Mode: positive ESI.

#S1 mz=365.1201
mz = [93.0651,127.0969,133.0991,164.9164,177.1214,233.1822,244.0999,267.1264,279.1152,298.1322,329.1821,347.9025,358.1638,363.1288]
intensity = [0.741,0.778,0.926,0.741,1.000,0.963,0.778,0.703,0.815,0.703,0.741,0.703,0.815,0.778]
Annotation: Ion formula probably C16H22NaO8+. Another ion of the same compound would help confirm this. Retention time: 283 s.

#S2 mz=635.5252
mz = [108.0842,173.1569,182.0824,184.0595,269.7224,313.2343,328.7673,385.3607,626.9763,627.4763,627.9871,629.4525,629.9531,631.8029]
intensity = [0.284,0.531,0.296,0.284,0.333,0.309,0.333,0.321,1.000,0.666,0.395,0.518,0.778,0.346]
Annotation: Ion formula probably C39H71O6+. This scan alone may not settle the call. Retention time: 539 s.

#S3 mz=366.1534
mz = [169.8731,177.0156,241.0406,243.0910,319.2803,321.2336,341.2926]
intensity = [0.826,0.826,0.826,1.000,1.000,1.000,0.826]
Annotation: Ion formula probably C16H25NNaO7+. Another ion of the same compound would help confirm this. Retention time: 571 s.

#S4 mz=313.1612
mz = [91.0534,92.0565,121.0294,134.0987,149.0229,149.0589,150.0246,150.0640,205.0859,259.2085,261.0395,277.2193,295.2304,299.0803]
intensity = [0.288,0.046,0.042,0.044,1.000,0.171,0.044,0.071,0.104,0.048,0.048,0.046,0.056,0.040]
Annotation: Ion formula probably C14H26NaO6+. The call may need more than this one scan. Retention time: 375 s.

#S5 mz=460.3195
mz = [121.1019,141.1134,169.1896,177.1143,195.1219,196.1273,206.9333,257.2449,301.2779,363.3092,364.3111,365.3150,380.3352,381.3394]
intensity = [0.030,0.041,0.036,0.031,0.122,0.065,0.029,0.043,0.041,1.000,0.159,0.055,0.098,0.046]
ion = ["","","","","C8H19O5+","","","C16H33O2+","","C20H43O5+","","","",""]
Annotation: Ion formula probably C22H47NNaO7+. Another ion of the same compound would help confirm this. (p = 0.82). Retention time: 377 s.

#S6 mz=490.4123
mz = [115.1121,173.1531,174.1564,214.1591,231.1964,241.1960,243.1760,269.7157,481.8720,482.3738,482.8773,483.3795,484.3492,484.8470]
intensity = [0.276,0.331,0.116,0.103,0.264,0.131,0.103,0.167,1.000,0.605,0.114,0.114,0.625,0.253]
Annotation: Ion formula probably C27H56NO6+. This scan alone may not settle the call. Some main peaks are unassigned, so the spectrum may be mixed. Retention time: 483 s.

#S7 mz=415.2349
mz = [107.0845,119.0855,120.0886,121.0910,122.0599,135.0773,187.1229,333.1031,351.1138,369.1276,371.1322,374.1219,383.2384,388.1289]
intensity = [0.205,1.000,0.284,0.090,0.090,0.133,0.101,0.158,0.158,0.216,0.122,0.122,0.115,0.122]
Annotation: Ion formula probably C27H31N2O2+. This scan alone may not settle the call. Retention time: 299 s.

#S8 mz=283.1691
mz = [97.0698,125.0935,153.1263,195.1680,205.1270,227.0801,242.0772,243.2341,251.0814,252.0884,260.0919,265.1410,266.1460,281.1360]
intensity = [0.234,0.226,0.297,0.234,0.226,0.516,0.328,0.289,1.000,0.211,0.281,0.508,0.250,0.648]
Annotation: Ion formula probably C19H23O2+. The call may need more than this one scan. Some main peaks are unassigned, so the spectrum may be mixed. Retention time: 151 s.

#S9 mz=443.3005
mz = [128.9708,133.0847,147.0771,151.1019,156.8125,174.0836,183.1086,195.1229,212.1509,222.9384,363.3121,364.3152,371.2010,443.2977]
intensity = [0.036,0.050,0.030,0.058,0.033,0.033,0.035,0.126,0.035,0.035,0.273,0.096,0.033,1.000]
ion = ["","C6H13O3+","","","","","","C8H19O5+","","","C20H43O5+","","C17H32NaO7+","C22H44NaO7+ (precursor)"]
Annotation: C22H44NaO7+; most likely C22H44O7 as [M+Na]+. No structure assigned. Another ion of the same compound would help confirm this. (p = 0.84). Retention time: 380 s.

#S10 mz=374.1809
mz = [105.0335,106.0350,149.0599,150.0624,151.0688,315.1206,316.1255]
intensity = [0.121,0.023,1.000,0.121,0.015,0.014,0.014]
ion = ["C7H5O+","","C9H9O2+","","","",""]
Annotation: C17H28NO8+; most likely C17H24O8 as [M+NH4]+. No structure assigned. (p = 0.82). Retention time: 325 s.
Possible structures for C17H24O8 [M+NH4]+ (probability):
  O=C(O)COCCOCCOCCOCCOC(=O)c1ccccc1, p=46%
  something else, p=54%

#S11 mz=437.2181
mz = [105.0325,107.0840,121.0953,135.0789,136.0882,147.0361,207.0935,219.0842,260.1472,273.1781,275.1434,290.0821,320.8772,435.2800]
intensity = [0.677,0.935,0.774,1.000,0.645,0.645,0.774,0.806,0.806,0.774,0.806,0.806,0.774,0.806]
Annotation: Ion formula probably C27H30N2NaO2+. Another ion of the same compound would help confirm this. Retention time: 310 s.

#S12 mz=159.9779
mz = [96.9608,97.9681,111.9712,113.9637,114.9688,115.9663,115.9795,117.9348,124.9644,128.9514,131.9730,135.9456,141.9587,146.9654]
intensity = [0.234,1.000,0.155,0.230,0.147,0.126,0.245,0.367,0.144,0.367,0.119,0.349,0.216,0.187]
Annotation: Reads as inorganic or metal-containing ion. (p = 0.80). Retention time: 597 s.

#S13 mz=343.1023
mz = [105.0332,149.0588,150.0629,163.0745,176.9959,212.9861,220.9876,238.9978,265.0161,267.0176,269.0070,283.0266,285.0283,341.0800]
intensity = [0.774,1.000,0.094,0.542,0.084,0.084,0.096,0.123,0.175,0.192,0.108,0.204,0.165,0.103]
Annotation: Reads as calcium adduct ion (CaC18H23O2S+). (p = 0.55). Retention time: 324 s.

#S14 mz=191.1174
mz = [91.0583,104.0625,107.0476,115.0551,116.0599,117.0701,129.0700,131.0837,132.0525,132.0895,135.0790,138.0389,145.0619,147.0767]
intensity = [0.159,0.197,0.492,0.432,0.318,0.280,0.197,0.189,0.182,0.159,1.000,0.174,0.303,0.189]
ion = ["","","C7H7O+","C9H7+","","C9H9+","C10H9+","C10H11+","","","C9H11O+","","",""]
Annotation: Ion formula probably C11H15N2O+. (p = 0.68). Retention time: 338 s.

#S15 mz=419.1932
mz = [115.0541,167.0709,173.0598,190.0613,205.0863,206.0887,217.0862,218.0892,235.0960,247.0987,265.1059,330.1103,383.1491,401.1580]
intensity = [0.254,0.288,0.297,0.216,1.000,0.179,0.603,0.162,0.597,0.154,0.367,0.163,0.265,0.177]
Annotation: Reads as metal adduct ion. (p = 0.56). Retention time: 217 s.

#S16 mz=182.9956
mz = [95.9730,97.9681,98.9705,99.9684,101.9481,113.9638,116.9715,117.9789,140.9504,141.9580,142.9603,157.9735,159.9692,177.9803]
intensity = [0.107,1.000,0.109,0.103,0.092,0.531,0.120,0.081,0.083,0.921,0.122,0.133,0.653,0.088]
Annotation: Reads as inorganic or metal-containing ion. (p = 0.80). Retention time: 598 s.

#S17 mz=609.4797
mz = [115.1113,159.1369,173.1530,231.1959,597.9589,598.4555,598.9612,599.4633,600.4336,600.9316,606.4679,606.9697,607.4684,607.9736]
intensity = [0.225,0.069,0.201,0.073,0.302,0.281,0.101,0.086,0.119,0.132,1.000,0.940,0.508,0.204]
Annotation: Ion formula probably C35H65N2O6+. Another ion of the same compound would help confirm this. Retention time: 529 s.

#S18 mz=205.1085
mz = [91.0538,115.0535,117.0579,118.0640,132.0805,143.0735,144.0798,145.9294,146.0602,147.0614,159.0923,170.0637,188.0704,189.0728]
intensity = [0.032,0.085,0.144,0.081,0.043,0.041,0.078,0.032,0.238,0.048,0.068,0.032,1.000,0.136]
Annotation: Ion formula probably C10H13N4O+. Another ion of the same compound would help confirm this. Retention time: 60 s.

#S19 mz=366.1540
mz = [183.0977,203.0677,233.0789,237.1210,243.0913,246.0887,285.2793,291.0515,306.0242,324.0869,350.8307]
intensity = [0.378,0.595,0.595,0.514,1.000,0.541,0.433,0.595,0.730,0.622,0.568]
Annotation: Ion formula probably C16H25NNaO7+. Another ion of the same compound would help confirm this. Retention time: 108 s.

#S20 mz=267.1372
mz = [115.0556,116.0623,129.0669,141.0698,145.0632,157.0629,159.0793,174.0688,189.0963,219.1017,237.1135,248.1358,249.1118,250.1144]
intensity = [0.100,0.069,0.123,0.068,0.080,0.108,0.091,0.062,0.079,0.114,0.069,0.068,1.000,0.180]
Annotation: Reads as metal adduct ion. (p = 0.64). Retention time: 163 s.

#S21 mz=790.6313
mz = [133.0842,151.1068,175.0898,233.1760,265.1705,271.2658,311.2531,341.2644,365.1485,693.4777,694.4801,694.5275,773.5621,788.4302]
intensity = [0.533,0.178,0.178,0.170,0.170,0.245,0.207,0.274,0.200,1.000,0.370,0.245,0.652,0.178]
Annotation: Ion formula probably C44H89NO8P+. This scan alone may not settle the call. Retention time: 401 s.

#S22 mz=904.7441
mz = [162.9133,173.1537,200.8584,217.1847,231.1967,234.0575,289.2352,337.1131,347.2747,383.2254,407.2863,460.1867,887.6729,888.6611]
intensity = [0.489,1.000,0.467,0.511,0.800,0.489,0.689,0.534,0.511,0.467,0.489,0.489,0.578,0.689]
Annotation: Ion formula probably C58H98NO6+. Retention time: 469 s.

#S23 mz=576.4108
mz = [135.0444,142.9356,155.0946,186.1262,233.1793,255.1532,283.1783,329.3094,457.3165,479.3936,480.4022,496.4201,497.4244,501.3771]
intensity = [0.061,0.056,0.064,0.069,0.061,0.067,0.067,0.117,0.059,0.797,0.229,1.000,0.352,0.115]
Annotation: Ion formula probably C30H58NO9+. This scan alone may not settle the call. Retention time: 452 s.

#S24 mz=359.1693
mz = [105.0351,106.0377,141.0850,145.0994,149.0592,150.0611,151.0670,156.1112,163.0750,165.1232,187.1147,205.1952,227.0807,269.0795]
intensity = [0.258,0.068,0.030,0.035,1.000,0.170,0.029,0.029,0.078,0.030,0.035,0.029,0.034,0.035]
ion = ["","","","","C9H9O2+","","","","C10H11O2+","","","","",""]
Annotation: Ion formula probably C17H27O8+. Another ion of the same compound would help confirm this. (p = 0.67). Retention time: 326 s.

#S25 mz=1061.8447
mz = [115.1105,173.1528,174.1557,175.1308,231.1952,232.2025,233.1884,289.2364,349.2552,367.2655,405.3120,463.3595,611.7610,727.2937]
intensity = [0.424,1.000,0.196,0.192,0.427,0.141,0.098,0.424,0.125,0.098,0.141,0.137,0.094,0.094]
ion = ["C7H15O+","C10H21O2+","","C9H19O3+","C13H27O3+","","C16H25O+","C16H33O4+","C18H37O6+","","C29H41O+","C32H47O2+","",""]
Annotation: Ion formula probably C71H113O6+. Another ion of the same compound would help confirm this. (p = 0.62). Retention time: 511 s.

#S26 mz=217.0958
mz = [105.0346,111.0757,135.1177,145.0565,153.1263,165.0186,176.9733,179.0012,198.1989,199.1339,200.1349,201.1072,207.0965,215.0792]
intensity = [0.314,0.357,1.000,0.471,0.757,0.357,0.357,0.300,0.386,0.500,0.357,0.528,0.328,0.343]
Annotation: Ion formula probably C10H14N2NaO2+. Another ion of the same compound would help confirm this. Retention time: 233 s.

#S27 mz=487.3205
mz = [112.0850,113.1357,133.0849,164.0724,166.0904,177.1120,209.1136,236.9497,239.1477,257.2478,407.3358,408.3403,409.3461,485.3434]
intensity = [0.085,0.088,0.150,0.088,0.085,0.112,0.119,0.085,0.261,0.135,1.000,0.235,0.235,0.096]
ion = ["","","C6H13O3+","","","C8H17O4+","","","C10H23O6+","C16H33O2+","C22H47O6+","","",""]
Annotation: Ion formula probably C24H48NaO8+. Another ion of the same compound would help confirm this. (p = 0.53). Retention time: 389 s.

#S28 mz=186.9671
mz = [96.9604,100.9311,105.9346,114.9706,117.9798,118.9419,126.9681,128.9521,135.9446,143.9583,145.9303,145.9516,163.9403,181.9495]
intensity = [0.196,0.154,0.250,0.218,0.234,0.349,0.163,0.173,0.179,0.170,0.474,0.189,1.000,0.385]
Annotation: Reads as inorganic or metal-containing ion. (p = 0.80). Retention time: 598 s.

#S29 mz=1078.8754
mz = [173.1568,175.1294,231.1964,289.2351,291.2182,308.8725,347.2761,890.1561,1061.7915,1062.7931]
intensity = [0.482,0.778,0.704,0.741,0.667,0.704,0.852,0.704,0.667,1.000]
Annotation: Ion formula probably C71H116NO6+. This scan alone may not settle the call. Retention time: 507 s.

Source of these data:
Sample origin: Homo sapiens
Instrument: maXis
Material: skin swab
Data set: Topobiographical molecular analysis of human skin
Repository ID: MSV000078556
